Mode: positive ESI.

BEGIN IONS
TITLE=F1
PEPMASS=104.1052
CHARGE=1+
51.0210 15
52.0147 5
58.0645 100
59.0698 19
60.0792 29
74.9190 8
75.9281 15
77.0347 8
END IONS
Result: Mass differences fit C2H6O to 58.0645. Small ions: 58.0645 C3H8N+. No formula scored well. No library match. Retention 4.4 min.

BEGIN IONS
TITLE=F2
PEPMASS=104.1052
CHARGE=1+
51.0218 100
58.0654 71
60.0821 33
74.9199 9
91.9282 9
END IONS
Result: Small ions: 60.0821 C3H10N+, 58.0654 C3H8N+. No formula scored well. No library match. Retention 4.5 min.

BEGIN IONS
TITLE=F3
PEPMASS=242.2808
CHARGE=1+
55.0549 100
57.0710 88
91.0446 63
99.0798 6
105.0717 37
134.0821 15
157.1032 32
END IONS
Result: No formula scored well. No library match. Retention 4.4 min.

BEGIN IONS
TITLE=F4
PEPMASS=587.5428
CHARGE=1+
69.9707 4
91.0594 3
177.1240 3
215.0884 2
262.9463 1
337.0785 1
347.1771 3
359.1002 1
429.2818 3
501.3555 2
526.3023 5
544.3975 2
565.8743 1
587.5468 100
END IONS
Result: Ion formula C36H72N2NaO2+; adduct and structure open. This ion alone may not settle the call. Retention 4.7 min.

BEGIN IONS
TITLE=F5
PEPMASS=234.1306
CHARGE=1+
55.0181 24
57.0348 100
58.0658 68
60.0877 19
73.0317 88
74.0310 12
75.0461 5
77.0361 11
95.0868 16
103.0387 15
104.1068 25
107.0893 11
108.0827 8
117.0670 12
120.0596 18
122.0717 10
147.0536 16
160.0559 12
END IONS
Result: Ion formula C10H20NO5+; adduct and structure open. A better scan would help confirm this. Confidence 0.95. Retention 4.4 min.
Candidates, with the chance of each: C[N+](C)(C)CCOC(=O)C(O)CCC(=O)O as [M]+ (in silico) 0.07; Hydroxypropionylcarnitine, C[N+](C)(C)CC(CC(=O)[O-])OC(=O)CCO as [M+H]+ 0.05; other 0.88
Annotated peaks: 55.0181 C3H3O+; 57.0348 C3H5O+; 58.0658 C3H8N+; 95.0868 C7H11+; 103.0387 C4H7O3+; 104.1068 C5H14NO+

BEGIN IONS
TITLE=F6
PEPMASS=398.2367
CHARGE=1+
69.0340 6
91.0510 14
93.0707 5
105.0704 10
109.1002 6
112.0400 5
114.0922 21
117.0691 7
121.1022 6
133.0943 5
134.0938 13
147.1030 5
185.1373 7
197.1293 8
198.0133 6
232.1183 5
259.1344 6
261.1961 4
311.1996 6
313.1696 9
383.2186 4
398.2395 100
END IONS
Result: Small ions: 121.1022 C9H13+, 114.0922 C6H12NO+, 112.0400 C5H6NO2+, 105.0704 C8H9+, 93.0707 C7H9+. No formula scored well. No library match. Retention 4.6 min.

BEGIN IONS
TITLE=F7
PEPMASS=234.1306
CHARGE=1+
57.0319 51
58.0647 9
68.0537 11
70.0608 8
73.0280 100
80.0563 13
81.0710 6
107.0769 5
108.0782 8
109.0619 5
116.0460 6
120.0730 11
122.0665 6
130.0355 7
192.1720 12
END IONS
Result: Ion formula C10H20NO5+; adduct and structure open. A better scan would help confirm this. Confidence 0.94. Retention 4.4 min.
Candidates, with the chance of each: C[N+](C)(C)CCOC(=O)C(O)CCC(=O)O as [M]+ (in silico) 0.07; Hydroxypropionylcarnitine, C[N+](C)(C)CC(CC(=O)[O-])OC(=O)CCO as [M+H]+ 0.05; other 0.88
Annotated peaks: 58.0647 C3H8N+; 73.0280 C3H5O2+; 81.0710 C6H9+

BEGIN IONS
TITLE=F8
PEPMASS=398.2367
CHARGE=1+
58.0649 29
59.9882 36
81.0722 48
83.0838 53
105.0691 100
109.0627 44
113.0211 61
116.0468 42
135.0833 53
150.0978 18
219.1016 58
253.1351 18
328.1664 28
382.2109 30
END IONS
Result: Ion formula probably C21H33N3NaO3+. This ion alone may not settle the call. Confidence 0.57. Retention 4.6 min.
Annotated peaks: 58.0649 C3H8N+; 105.0691 C8H9+; 109.0627 C5H10NaO+; 113.0211 C3H6NaO3+; 219.1016 C13H15O3+; 382.2109 C20H29N3NaO3+ loss of CH4

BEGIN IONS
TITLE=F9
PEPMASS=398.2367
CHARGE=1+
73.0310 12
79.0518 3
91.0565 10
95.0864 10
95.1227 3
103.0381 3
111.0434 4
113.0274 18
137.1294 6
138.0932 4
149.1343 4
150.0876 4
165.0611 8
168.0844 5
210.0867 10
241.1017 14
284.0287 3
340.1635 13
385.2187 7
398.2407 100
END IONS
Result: Small ions: 103.0381 C4H7O3+, 95.0864 C7H11+. No formula scored well. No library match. Retention 4.5 min.

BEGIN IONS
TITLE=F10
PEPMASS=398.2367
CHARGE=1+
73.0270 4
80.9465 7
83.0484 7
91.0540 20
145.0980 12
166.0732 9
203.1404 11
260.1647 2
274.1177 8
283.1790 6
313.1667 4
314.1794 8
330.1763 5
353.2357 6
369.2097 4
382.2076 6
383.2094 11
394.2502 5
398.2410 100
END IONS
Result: Ion formula probably C21H33N3NaO3+. This ion alone may not settle the call. Confidence 0.52. Retention 4.6 min.
Annotated peaks: 83.0484 C5H7O+; 91.0540 C7H7+; 260.1647 C16H22NO2+; 330.1763 C16H25N3NaO3+ loss of C5H8; 382.2076 C20H29N3NaO3+ loss of CH4; 398.2410 precursor

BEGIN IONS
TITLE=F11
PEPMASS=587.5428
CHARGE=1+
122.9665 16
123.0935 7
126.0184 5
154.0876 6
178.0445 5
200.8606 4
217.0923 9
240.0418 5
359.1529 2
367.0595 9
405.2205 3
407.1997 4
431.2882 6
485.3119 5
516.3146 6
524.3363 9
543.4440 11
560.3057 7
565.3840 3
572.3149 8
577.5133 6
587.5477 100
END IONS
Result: Ion formula C36H72N2NaO2+; adduct and structure open. This ion alone may not settle the call. Retention 4.6 min.

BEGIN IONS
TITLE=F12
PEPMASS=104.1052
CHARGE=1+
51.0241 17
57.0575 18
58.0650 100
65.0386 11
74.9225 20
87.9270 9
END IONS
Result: Ion formula probably C5H14NO+. Confidence 0.82. Retention 4.3 min.
Annotated peaks: 58.0650 C3H8N+ loss of C2H6O

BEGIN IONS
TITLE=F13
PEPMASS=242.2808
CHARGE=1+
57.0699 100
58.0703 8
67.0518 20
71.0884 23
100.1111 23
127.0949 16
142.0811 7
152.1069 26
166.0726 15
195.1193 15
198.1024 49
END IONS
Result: No formula scored well. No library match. Retention 4.5 min.

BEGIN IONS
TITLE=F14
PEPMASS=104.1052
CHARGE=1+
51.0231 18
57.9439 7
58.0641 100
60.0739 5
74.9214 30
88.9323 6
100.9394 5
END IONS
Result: Ion formula probably C5H14NO+. Confidence 0.82. Retention 4.3 min.
Annotated peaks: 58.0641 C3H8N+ loss of C2H6O

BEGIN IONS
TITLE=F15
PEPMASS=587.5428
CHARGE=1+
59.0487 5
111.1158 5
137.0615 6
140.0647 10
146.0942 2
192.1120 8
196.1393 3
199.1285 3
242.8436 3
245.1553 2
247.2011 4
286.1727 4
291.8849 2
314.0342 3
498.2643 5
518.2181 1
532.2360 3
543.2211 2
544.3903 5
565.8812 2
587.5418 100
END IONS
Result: Ion formula probably C36H72N2NaO2+. This ion alone may not settle the call. Retention 4.7 min.

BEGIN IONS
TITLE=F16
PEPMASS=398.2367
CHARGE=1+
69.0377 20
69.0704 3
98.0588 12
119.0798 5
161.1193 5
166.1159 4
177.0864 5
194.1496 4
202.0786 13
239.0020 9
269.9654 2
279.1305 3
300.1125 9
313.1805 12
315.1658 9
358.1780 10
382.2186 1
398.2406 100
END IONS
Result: Ion formula probably C21H33N3NaO3+. This ion alone may not settle the call. Confidence 0.58. Retention 4.6 min.
Annotated peaks: 69.0704 C5H9+; 119.0798 C4H11N2O2+; 313.1805 C20H25O3+ loss of CH8N3Na; 315.1658 C16H24N2NaO3+ loss of C5H9N; 398.2406 precursor

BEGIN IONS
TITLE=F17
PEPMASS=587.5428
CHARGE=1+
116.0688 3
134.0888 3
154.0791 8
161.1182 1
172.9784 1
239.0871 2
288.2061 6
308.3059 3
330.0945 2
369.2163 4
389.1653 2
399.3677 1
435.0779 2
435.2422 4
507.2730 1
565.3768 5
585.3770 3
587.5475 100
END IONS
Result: Ion formula C36H72N2NaO2+; adduct and structure open. This ion alone may not settle the call. Retention 4.7 min.

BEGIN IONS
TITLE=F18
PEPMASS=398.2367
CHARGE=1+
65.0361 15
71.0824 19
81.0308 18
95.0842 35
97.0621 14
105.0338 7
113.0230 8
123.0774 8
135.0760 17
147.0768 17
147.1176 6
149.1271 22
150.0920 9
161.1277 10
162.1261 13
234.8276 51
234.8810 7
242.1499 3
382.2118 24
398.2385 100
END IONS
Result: Small ions: 149.1271 C6H17N2O2+, 147.1176 C11H15+. No formula scored well. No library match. Retention 4.5 min.

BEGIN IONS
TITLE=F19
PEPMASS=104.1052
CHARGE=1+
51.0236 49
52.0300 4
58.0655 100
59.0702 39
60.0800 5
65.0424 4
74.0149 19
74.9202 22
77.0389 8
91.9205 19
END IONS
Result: Ion formula probably C5H14NO+. Retention 4.5 min.

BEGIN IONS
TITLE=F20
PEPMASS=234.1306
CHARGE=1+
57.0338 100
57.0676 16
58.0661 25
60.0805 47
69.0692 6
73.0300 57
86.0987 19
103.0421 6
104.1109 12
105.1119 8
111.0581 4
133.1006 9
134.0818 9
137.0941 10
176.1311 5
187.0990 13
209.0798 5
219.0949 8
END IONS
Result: Ion formula C10H20NO5+; adduct and structure open. A better scan would help confirm this. Confidence 0.97. Retention 4.4 min.
Candidates, with the chance of each: C[N+](C)(C)CCOC(=O)C(O)CCC(=O)O as [M]+ (in silico) 0.08; Hydroxypropionylcarnitine, C[N+](C)(C)CC(CC(=O)[O-])OC(=O)CCO as [M+H]+ 0.05; other 0.87
Annotated peaks: 57.0338 C3H5O+; 58.0661 C3H8N+; 60.0805 C3H10N+; 69.0692 C5H9+; 134.0818 C5H12NO3+

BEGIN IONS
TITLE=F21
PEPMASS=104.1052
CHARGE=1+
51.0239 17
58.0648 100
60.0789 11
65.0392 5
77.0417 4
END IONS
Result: Ion formula probably C5H14NO+. Confidence 0.82. Retention 4.4 min.
Annotated peaks: 58.0648 C3H8N+ loss of C2H6O

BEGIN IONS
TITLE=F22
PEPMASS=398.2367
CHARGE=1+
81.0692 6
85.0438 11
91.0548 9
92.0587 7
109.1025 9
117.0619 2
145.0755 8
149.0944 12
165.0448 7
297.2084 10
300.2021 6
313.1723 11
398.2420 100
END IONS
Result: Ion formula probably C21H33N3NaO3+. This ion alone may not settle the call. Confidence 0.66. Retention 4.7 min.
Annotated peaks: 81.0692 C6H9+; 91.0548 C7H7+; 109.1025 C8H13+; 145.0755 C9H9N2+; 149.0944 C8H14NaO+; 300.2021 C16H27N3NaO+ loss of C5H6O2; 398.2420 precursor

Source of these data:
Species named by the depositors: Marine sponges, algae and tunicates
Study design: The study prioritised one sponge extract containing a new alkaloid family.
Material: marine sponge n-BuOH extract
Extract: n-BuOH partition of EtOH extract
Method: UPLC-QTOF MS/MS, Agilent 6545
Study: Marine Specimens Lab
MassIVE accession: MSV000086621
